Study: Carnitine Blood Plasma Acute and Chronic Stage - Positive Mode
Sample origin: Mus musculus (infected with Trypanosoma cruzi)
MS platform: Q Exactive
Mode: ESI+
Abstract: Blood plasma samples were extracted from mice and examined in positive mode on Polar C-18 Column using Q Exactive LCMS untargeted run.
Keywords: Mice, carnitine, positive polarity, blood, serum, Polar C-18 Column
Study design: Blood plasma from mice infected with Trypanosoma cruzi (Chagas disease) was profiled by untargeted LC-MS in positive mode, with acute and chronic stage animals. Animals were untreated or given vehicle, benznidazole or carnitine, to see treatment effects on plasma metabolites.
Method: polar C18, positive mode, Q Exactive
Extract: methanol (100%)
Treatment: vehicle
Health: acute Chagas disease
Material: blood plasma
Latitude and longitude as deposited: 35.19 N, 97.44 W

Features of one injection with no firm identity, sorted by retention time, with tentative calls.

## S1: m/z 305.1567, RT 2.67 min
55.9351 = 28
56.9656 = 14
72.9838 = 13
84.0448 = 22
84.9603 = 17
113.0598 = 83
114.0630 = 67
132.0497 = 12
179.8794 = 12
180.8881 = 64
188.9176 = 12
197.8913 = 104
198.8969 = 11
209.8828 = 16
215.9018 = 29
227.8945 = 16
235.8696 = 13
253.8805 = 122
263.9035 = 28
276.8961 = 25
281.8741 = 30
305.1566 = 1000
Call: Composition C12H26NaO7+; not identified further. This ion alone may not settle the call.

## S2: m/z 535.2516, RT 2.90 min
60.0451 = 31
70.0658 = 1000 = C4H8N+
71.0630 = 121
115.0872 = 50 = C5H11N2O+
127.0868 = 142 = C6H11N2O+
141.1020 = 56 = C7H13N2O+
145.0607 = 52 = C5H9N2O3+
155.0814 = 71 = C7H11N2O2+
169.0977 = 32
226.1190 = 57 = C10H16N3O3+
334.1752 = 143
352.1631 = 47 = C15H22N5O5+
370.1709 = 226
535.2496 = 71 = precursor
Call: C24H35N6O8+; most likely C24H34N6O8 as [M+H]+. No structure assigned. Likely class: Polypeptides. Estimated probability 0.90.
Structure candidates for C24H34N6O8 [M+H]+, most likely first: CC(NC(=O)C1CCCN1C(=O)CNC(=O)CNC(=O)C(N)CO)C(=O)NC(Cc1ccccc1)C(=O)O (in silico) (15%) | other (85%)

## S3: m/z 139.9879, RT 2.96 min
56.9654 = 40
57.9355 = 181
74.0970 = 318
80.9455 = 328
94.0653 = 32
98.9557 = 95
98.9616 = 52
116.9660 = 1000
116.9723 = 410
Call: Reads as inorganic or metal-containing ion. Estimated probability 0.80.
